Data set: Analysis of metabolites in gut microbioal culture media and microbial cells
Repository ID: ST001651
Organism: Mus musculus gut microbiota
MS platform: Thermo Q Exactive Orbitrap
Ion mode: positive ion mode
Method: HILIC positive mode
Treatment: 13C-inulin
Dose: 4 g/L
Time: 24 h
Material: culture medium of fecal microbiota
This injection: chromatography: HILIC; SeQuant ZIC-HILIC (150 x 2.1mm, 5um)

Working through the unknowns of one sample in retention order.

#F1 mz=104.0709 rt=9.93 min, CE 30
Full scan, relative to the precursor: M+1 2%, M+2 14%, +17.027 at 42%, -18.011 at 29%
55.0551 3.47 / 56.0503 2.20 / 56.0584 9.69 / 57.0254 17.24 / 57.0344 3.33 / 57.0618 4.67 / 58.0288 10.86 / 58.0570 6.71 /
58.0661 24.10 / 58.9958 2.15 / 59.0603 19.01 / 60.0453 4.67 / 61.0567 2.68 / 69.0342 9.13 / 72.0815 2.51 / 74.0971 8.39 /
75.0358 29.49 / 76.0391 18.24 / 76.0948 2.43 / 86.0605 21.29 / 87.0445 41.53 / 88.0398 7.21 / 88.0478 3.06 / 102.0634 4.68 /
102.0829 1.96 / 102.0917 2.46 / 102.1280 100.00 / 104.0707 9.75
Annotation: Composition C4H10NO2+; not identified further. Much of the strong signal is not assigned to this ion.

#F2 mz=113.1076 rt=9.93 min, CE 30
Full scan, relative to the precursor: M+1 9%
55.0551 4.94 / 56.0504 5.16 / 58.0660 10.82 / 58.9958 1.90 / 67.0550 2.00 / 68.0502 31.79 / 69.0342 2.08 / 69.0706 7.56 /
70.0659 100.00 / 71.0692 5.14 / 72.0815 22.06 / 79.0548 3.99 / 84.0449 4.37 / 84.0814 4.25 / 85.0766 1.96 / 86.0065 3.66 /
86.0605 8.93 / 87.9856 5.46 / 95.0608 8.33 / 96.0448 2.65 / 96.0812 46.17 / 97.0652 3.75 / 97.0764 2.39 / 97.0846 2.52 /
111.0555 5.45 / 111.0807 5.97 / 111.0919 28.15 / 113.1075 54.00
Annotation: Ion C6H13N2+, likely [M+H]+ of C6H12N2; structure open. Estimated probability 0.87.
Peaks:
- 55.0551 = C4H7+ loss of C2H6N2
- 56.0504 = C3H6N+ loss of C3H7N
- 58.0660 = C3H8N+ loss of C3H5N
- 68.0502 = C4H6N+ loss of C2H7N
- 69.0706 = C5H9+ loss of CH4N2
- 70.0659 = C4H8N+ loss of C2H5N
- 72.0815 = C4H10N+ loss of C2H3N
- 84.0814 = C5H10N+ loss of CH3N
- 96.0812 = C6H10N+ loss of NH3
- 113.1075 = precursor

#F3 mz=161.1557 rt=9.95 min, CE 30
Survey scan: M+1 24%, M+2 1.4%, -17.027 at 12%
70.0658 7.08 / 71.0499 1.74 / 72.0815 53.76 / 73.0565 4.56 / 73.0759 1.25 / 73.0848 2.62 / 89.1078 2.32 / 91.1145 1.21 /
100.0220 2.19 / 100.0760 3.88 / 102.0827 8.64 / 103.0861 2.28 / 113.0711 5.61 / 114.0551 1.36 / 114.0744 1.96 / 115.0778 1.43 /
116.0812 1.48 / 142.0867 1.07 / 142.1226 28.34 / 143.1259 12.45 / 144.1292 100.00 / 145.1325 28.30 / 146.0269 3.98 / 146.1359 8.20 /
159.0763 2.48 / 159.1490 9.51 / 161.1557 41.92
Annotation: Composition C8H19N2O+; not identified further. The selected precursor is its M+2 isotope peak.

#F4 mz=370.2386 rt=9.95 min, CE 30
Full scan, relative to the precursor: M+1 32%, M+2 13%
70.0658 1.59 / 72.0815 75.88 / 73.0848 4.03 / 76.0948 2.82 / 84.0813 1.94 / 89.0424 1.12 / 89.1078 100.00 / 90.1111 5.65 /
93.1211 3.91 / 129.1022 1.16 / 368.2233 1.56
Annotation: Small ions: 89.1078 C4H13N2+, 72.0815 C4H10N+.

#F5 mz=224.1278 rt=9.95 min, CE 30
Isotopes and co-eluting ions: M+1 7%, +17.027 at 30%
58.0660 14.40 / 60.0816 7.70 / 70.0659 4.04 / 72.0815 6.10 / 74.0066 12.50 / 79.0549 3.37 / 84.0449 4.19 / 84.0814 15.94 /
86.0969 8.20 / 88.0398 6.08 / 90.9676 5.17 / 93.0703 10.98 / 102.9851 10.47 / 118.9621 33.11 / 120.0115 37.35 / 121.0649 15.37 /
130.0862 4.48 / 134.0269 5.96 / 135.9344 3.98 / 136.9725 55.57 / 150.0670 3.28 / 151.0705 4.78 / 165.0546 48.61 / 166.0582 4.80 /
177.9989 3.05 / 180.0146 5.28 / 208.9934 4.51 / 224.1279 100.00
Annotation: Tentative composition C12H18NO3+.

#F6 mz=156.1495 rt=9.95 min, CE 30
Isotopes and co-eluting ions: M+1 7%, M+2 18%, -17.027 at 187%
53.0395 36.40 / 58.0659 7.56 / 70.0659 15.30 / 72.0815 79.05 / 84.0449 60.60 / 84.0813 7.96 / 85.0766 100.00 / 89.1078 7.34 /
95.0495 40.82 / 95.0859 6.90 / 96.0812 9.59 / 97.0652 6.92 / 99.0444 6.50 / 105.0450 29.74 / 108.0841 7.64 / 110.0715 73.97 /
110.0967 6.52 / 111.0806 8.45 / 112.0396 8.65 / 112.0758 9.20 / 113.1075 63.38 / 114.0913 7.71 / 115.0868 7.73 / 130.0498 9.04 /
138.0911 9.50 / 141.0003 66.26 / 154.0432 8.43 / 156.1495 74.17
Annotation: Tentative composition C8H18N3+. Estimated probability 0.80.
Peaks:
- 53.0395 = C4H5+ loss of C4H13N3
- 58.0659 = C3H8N+ loss of C5H10N2
- 70.0659 = C4H8N+ loss of C4H10N2
- 72.0815 = C4H10N+ loss of C4H8N2
- 84.0813 = C5H10N+ loss of C3H8N2
- 85.0766 = C4H9N2+ loss of C4H9N
- 89.1078 = C4H13N2+ loss of C4H5N
- 95.0859 = C7H11+ loss of CH7N3
- 96.0812 = C6H10N+ loss of C2H8N2
- 110.0967 = C7H12N+ loss of CH6N2
- 113.1075 = C6H13N2+ loss of C2H5N
- 156.1495 = precursor

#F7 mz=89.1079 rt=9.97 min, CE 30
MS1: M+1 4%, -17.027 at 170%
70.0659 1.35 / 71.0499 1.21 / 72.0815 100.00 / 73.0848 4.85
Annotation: Ion C4H13N2+, likely [M+H]+ of C4H12N2; structure open. Likely class: Organonitrogen compounds. Estimated probability 0.81.
Chance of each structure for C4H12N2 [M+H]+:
- Putrescine, NCCCCN: 0.16
- 1,1-Dimethylethylenediamine, CN(C)CCN: 0.05
- N-Ethylethylenediamine, CCNCCN: 0.03
- not listed: 0.76
Peaks:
- 72.0815 = C4H10N+ loss of NH3

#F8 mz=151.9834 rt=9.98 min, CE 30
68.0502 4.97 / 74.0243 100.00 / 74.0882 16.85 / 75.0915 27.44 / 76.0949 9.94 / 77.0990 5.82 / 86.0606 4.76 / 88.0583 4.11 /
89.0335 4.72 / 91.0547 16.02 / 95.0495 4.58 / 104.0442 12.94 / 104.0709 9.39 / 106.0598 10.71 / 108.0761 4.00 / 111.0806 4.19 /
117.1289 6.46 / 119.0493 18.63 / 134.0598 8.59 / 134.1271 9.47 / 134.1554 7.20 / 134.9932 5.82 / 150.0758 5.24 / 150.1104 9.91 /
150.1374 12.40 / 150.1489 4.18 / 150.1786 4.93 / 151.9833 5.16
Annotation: Tentative composition C3H6NO2S2+. This scan alone may not settle the call.

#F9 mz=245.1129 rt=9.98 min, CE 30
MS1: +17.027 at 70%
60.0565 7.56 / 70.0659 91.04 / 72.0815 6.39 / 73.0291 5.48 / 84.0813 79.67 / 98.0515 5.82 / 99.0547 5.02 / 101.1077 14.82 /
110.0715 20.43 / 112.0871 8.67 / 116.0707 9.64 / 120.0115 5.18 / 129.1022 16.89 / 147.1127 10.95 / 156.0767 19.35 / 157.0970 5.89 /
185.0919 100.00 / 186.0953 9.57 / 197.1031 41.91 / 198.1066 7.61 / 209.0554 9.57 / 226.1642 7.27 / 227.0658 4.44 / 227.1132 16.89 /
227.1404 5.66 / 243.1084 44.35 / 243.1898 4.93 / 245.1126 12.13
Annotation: Tentative composition C10H17N2O5+. Estimated probability 0.58.
Peaks:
- 70.0659 = C4H8N+ loss of C6H9NO5
- 72.0815 = C4H10N+ loss of C6H7NO5
- 73.0291 = C3H5O2+ loss of C7H12N2O3
- 84.0813 = C5H10N+ loss of C5H7NO5
- 99.0547 = C4H7N2O+ loss of C6H10O4
- 101.1077 = C5H13N2+ loss of C5H4O5
- 116.0707 = C5H10NO2+ loss of C5H7NO3
- 129.1022 = C6H13N2O+ loss of C4H4O4
- 147.1127 = C6H15N2O2+ loss of C4H2O3
- 157.0970 = C7H13N2O2+ loss of C3H4O3
- 185.0919 = C8H13N2O3+ loss of C2H4O2
- 245.1126 = precursor

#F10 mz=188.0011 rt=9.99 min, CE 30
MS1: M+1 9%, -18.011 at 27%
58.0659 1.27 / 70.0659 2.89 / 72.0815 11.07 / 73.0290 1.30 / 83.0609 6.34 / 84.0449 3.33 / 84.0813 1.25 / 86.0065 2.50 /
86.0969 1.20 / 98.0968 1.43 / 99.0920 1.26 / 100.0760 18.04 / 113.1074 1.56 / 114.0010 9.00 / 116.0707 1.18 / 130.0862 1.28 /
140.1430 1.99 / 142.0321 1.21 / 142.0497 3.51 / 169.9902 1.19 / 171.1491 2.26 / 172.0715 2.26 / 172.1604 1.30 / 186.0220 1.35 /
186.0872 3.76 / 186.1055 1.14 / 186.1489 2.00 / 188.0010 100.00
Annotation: Tentative composition C6H6NO4S+. This scan alone may not settle the call.

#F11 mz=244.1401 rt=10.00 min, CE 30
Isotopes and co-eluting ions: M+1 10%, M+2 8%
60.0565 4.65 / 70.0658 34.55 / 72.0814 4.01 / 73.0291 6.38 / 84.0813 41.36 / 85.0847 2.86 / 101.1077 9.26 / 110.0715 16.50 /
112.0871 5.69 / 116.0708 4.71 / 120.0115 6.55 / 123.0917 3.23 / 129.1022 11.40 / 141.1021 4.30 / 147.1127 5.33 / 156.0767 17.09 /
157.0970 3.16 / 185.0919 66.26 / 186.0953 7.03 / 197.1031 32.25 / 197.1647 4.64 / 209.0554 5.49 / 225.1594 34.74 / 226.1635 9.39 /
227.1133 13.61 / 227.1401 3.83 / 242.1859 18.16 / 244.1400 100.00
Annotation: Tentative composition C9H18N5O3+. The call may need more than this one scan. Estimated probability 0.76.
Peaks:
- 70.0658 = C4H8N+ loss of C5H10N4O3
- 72.0814 = C4H10N+ loss of C5H8N4O3
- 73.0291 = C3H5O2+ loss of C6H13N5O
- 84.0813 = C5H10N+ loss of C4H8N4O3
- 101.1077 = C5H13N2+ loss of C4H5N3O3
- 110.0715 = C5H8N3+ loss of C4H10N2O3
- 112.0871 = C5H10N3+ loss of C4H8N2O3
- 116.0708 = C5H10NO2+ loss of C4H8N4O
- 123.0917 = C7H11N2+ loss of C2H7N3O3
- 129.1022 = C6H13N2O+ loss of C3H5N3O2
- 141.1021 = C7H13N2O+ loss of C2H5N3O2
- 147.1127 = C6H15N2O2+ loss of C3H3N3O
- 156.0767 = C6H10N3O2+ loss of C3H8N2O
- 157.0970 = C7H13N2O2+ loss of C2H5N3O
- 185.0919 = C8H13N2O3+ loss of CH5N3
- 197.1031 = C8H13N4O2+ loss of CH5NO
- 227.1133 = C9H15N4O3+ loss of NH3
- 244.1400 = precursor

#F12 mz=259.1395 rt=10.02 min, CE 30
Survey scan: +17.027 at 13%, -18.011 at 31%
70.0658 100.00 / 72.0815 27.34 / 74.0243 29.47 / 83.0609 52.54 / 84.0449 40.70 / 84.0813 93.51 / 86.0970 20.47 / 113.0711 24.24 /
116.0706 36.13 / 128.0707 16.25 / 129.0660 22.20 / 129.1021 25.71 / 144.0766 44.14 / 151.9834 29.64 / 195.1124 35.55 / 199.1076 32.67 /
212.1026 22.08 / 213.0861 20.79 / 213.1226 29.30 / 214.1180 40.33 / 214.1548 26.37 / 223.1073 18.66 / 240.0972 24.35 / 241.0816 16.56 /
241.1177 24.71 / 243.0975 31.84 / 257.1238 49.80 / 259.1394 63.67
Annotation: Ion C10H19N4O4+, likely [M+H]+ of C10H18N4O4; structure open. Likely class: Carboxylic acids and derivatives. This scan alone may not settle the call. Estimated probability 0.83.
Chance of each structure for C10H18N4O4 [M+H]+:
- NC(CCCN=C1NC(=O)C(CCO)N1)C(=O)O: 0.15
- CC1(CO)NC(=NCCCC(N)C(=O)O)NC1=O: 0.05
- not listed: 0.80
Peaks:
- 70.0658 = C4H8N+ loss of C6H11N3O4
- 72.0815 = C4H10N+ loss of C6H9N3O4
- 74.0243 = C2H4NO2+ loss of C8H15N3O2
- 83.0609 = C4H7N2+ loss of C6H12N2O4
- 84.0449 = C4H6NO+ loss of C6H13N3O3
- 84.0813 = C5H10N+ loss of C5H9N3O4
- 86.0970 = C5H12N+ loss of C5H7N3O4
- 113.0711 = C5H9N2O+ loss of C5H10N2O3
- 116.0706 = C5H10NO2+ loss of C5H9N3O2
- 128.0707 = C6H10NO2+ loss of C4H9N3O2
- 129.0660 = C5H9N2O2+ loss of C5H10N2O2
- 129.1021 = C6H13N2O+ loss of C4H6N2O3
- 144.0766 = C5H10N3O2+ loss of C5H9NO2
- 199.1076 = C9H15N2O3+ loss of CH4N2O
- 212.1026 = C9H14N3O3+ loss of CH5NO
- 214.1180 = C9H16N3O3+ loss of CH3NO
- 259.1394 = precursor

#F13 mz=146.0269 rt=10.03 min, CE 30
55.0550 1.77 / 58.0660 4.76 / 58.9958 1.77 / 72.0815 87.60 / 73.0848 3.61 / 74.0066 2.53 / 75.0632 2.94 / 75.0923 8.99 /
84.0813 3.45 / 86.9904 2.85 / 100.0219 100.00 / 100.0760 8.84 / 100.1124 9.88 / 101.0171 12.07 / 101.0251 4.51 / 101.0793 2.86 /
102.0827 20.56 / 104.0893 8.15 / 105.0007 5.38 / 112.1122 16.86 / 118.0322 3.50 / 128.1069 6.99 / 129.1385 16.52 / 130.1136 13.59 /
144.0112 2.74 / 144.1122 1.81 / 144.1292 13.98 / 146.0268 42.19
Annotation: Composition C5H8NO2S+; not identified further. The spectrum may be mixed.

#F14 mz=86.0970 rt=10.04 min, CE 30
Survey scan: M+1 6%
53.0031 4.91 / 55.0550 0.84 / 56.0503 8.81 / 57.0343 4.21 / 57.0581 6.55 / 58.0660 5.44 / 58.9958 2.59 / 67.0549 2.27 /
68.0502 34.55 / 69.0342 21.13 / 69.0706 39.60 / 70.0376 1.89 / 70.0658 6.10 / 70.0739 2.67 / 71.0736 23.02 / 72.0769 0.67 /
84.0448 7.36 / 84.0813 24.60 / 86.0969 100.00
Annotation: Ion C5H12N+, likely [M+H]+ of C5H11N; structure open.

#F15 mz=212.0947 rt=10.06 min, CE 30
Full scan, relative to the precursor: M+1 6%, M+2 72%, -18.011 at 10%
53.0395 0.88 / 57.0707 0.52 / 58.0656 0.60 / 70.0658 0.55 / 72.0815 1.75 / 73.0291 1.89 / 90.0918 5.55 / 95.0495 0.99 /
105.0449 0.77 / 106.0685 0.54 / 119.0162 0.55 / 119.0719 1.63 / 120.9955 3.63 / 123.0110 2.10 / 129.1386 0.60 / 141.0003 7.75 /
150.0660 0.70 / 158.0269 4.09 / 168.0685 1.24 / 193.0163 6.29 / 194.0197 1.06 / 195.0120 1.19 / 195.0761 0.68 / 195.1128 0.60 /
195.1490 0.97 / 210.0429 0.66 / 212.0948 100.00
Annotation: Tentative composition C7H18NO4S+. This scan alone may not settle the call.

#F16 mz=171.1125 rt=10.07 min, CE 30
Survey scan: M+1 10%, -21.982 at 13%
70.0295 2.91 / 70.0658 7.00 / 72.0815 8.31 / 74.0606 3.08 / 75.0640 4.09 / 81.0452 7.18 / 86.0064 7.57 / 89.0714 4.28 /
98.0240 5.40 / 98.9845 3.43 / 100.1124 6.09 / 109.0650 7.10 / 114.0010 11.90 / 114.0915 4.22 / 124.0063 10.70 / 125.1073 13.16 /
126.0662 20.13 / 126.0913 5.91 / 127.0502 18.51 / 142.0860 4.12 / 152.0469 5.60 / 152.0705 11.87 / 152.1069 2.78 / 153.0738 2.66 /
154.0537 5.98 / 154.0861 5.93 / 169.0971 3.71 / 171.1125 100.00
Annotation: Ion C8H15N2O2+, likely [M+H]+ of C8H14N2O2; structure open. Estimated probability 0.81.
Chance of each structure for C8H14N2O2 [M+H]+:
- 2-methyl-5-propan-2-yl-2,5-dihydropyrazine-3,6-diol, CC1N=C(O)C(C(C)C)N=C1O: 0.07
- 1,5-diazecane-2,6-dione, O=C1CCCCNC(=O)CCN1: 0.03
- not listed: 0.90
Peaks:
- 70.0295 = C3H4NO+ loss of C5H11NO
- 70.0658 = C4H8N+ loss of C4H7NO2
- 72.0815 = C4H10N+ loss of C4H5NO2
- 74.0606 = C3H8NO+ loss of C5H7NO
- 81.0452 = C4H5N2+ loss of C4H10O2
- 89.0714 = C3H9N2O+ loss of C5H6O
- 98.0240 = C4H4NO2+ loss of C4H11N
- 100.1124 = C6H14N+ loss of C2HNO2
- 109.0650 = C7H9O+ loss of CH6N2O
- 114.0915 = C6H12NO+ loss of C2H3NO
- 125.1073 = C7H13N2+ loss of CH2O2
- 126.0913 = C7H12NO+ loss of CH3NO
- 127.0502 = C5H7N2O2+ loss of C3H8
- 142.0860 = C7H12NO2+ loss of CH3N
- 154.0861 = C8H12NO2+ loss of NH3
- 171.1125 = precursor

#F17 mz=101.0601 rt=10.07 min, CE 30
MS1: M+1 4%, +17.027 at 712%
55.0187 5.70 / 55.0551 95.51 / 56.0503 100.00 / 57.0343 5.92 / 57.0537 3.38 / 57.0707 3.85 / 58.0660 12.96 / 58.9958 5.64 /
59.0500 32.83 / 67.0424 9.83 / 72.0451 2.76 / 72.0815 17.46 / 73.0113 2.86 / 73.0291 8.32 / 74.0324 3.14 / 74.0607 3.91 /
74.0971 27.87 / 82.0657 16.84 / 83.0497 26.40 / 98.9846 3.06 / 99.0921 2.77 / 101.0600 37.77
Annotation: Ion C5H9O2+, likely [M+H]+ of C5H8O2; structure open.

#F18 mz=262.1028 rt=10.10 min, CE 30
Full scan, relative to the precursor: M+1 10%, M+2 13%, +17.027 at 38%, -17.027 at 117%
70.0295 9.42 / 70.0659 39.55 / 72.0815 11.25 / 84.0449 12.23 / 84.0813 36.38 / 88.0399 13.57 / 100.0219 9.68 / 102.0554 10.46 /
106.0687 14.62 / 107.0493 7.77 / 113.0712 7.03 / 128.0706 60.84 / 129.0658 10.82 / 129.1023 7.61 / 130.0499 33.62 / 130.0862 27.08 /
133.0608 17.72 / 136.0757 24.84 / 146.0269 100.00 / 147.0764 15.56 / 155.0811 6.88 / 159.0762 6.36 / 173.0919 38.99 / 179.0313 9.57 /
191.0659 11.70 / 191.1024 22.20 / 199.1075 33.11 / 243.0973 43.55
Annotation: Tentative composition C9H16N3O6+. Estimated probability 0.60.
Chance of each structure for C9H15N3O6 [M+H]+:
- aspartylglutamine, NC(=O)CCC(NC(=O)C(N)CC(=O)O)C(=O)O: 0.15
- gamma-Glutamylasparagine, NC(=O)CC(NC(=O)CCC(N)C(=O)O)C(=O)O: 0.07
- Aspartyl-Gamma-glutamate, NC(CCC(=O)NC(=O)C(N)CC(=O)O)C(=O)O: 0.05
- not listed: 0.73
Peaks:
- 70.0295 = C3H4NO+ loss of C6H12N2O5
- 70.0659 = C4H8N+ loss of C5H8N2O6
- 72.0815 = C4H10N+ loss of C5H6N2O6
- 84.0449 = C4H6NO+ loss of C5H10N2O5
- 84.0813 = C5H10N+ loss of C4H6N2O6
- 88.0399 = C3H6NO2+ loss of C6H10N2O4
- 102.0554 = C4H8NO2+ loss of C5H8N2O4
- 107.0493 = C7H7O+ loss of C2H9N3O5
- 113.0712 = C5H9N2O+ loss of C4H7NO5
- 128.0706 = C6H10NO2+ loss of C3H6N2O4
- 129.0658 = C5H9N2O2+ loss of C4H7NO4
- 129.1023 = C6H13N2O+ loss of C3H3NO5
- 130.0499 = C5H8NO3+ loss of C4H8N2O3
- 130.0862 = C6H12NO2+ loss of C3H4N2O4
- 133.0608 = C4H9N2O3+ loss of C5H7NO3
- 136.0757 = C8H10NO+ loss of CH6N2O5
- 147.0764 = C5H11N2O3+ loss of C4H5NO3
- 155.0811 = C7H11N2O2+ loss of C2H5NO4
- 159.0762 = C6H11N2O3+ loss of C3H5NO3
- 173.0919 = C7H13N2O3+ loss of C2H3NO3
- 191.0659 = C6H11N2O5+ loss of C3H5NO
- 191.1024 = C7H15N2O4+ loss of C2HNO2

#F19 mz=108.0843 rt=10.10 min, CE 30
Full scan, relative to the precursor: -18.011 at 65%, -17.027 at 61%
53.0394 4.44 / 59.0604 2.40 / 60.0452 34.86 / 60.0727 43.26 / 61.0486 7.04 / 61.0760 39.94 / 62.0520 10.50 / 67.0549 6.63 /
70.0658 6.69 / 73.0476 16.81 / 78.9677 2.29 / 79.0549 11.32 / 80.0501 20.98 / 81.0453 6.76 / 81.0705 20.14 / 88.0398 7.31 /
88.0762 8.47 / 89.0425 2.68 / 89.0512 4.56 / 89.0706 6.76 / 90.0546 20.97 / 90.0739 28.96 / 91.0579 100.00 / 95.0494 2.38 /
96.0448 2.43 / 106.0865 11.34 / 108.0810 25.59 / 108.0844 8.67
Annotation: Losses from the precursor: NH3 to 91.0579, H2O to 90.0739, H2O + NH3 to 73.0476. Small ions: 88.0762 C4H10NO+.
